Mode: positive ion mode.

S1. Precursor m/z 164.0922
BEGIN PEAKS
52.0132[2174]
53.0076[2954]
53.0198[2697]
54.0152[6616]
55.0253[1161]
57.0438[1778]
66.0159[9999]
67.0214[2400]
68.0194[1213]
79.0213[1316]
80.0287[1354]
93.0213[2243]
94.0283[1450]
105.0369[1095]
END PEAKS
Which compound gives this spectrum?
The ion is C7H10N5+. A better scan would help confirm this. Some main peaks are unassigned, so the spectrum may be mixed. Elutes at 0.6 min.

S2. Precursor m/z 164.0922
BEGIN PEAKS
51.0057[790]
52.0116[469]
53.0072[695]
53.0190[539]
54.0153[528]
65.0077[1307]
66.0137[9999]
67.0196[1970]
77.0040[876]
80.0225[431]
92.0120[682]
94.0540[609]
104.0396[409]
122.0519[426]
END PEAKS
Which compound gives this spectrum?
The ion is C7H10N5+. A better scan would help confirm this. Some main peaks are unassigned, so the spectrum may be mixed. Elutes at 0.6 min.

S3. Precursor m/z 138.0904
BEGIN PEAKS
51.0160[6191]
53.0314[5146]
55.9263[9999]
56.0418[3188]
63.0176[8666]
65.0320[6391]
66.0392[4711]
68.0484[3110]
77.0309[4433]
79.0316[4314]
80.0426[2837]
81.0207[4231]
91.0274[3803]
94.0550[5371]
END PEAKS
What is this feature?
Best ion formula, uncertain: C8H12NO+. A better scan would help confirm this. Some main peaks are unassigned, so the spectrum may be mixed. Elutes at 0.7 min.

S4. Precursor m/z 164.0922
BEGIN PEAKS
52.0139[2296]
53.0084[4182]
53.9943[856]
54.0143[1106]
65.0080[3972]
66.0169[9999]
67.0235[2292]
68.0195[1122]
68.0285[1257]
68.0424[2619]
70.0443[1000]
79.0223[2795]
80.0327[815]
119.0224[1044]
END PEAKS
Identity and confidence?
The ion is C7H10N5+. A better scan would help confirm this. Some main peaks are unassigned, so the spectrum may be mixed. Elutes at 0.6 min.

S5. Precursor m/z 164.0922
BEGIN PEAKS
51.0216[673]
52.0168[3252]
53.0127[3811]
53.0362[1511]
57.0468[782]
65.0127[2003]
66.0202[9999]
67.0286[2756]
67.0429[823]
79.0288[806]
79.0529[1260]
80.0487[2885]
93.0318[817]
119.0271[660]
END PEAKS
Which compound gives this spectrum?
[M+H]+ of C7H9N5, probably 6-dimethylaminopurine, CN(C)c1ncnc2nc[nH]c12. Confidence 0.83. Elutes at 0.6 min.
Ranked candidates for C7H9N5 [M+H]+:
6-dimethylaminopurine, CN(C)c1ncnc2nc[nH]c12, p=0.83
none of these, p=0.17
Peaks:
51.0216 C4H3+
52.0168 C3H2N+
53.0127 C2HN2+
65.0127 C3HN2+
67.0286 C3H3N2+
79.0288 C4H3N2+
80.0487 C5H6N+

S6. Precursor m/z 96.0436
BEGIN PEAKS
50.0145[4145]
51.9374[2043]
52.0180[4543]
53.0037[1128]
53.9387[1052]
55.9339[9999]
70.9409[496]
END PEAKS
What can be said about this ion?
The ion is C5H6NO+. A better scan would help confirm this. Some main peaks are unassigned, so the spectrum may be mixed. Elutes at 0.5 min.

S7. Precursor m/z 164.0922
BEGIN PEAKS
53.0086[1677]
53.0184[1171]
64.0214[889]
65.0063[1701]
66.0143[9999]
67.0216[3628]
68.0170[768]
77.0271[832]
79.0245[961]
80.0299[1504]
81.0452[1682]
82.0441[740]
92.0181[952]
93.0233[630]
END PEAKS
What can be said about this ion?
Best ion formula, uncertain: C7H10N5+. A better scan would help confirm this. Some main peaks are unassigned, so the spectrum may be mixed. Elutes at 0.6 min.

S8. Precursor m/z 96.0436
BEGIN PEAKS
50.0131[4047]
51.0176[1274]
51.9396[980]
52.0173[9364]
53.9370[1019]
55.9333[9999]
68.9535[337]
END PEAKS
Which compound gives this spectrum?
Best ion formula, uncertain: C5H6NO+. A better scan would help confirm this. Some main peaks are unassigned, so the spectrum may be mixed. Elutes at 0.5 min.

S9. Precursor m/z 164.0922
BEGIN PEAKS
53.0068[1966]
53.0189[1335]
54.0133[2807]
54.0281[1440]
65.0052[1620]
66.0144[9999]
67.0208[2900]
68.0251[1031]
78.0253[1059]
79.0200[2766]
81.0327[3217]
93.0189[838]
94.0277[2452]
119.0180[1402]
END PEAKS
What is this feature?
Best ion formula, uncertain: C7H10N5+. A better scan would help confirm this. Some main peaks are unassigned, so the spectrum may be mixed. Elutes at 0.6 min.

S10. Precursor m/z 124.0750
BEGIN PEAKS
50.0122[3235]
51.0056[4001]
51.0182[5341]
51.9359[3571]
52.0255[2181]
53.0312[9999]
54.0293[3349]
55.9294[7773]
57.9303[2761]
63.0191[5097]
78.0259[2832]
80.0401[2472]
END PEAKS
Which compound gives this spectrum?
The ion is C7H10NO+. Some main peaks are unassigned, so the spectrum may be mixed. Elutes at 0.6 min.

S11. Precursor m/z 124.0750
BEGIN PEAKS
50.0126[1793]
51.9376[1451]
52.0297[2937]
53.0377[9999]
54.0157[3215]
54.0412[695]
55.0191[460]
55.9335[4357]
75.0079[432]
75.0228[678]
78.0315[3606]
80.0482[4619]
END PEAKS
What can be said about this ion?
Ion C7H10NO+, likely [M+H]+ of C7H9NO; structure open. A better scan would help confirm this. Confidence 0.91. Elutes at 0.5 min.
Peaks:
53.0377 C4H5+
80.0482 C5H6N+

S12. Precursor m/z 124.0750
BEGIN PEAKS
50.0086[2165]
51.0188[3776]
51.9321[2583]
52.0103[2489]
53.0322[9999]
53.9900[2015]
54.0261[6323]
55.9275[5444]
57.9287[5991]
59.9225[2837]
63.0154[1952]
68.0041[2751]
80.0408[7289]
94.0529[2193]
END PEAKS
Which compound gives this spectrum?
The ion is C7H10NO+. A better scan would help confirm this. Some main peaks are unassigned, so the spectrum may be mixed. Elutes at 0.6 min.

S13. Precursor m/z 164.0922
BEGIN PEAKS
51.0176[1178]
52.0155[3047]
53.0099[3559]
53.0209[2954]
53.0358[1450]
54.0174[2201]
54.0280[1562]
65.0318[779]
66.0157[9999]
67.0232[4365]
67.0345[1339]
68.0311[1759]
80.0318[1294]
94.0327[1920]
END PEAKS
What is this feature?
The ion is C7H10N5+. A better scan would help confirm this. Some main peaks are unassigned, so the spectrum may be mixed. Elutes at 0.6 min.

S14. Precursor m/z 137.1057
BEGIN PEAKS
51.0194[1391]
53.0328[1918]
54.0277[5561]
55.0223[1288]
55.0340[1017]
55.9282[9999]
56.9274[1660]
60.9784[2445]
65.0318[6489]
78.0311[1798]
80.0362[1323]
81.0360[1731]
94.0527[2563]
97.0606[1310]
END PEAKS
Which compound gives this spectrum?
Best ion formula, uncertain: C8H13N2+. A better scan would help confirm this. Some main peaks are unassigned, so the spectrum may be mixed. Elutes at 0.6 min.

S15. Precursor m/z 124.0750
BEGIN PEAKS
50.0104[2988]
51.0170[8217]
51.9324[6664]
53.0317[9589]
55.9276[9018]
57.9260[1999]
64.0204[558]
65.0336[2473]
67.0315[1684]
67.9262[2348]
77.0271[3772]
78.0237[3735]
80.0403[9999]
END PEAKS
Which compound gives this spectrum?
Ion C7H10NO+, likely [M+H]+ of C7H9NO; structure open. Some main peaks are unassigned, so the spectrum may be mixed. Elutes at 0.6 min.

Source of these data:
Organism: Antarctic bacteria
MS platform: Agilent QTOF
This injection: medium: M2
Data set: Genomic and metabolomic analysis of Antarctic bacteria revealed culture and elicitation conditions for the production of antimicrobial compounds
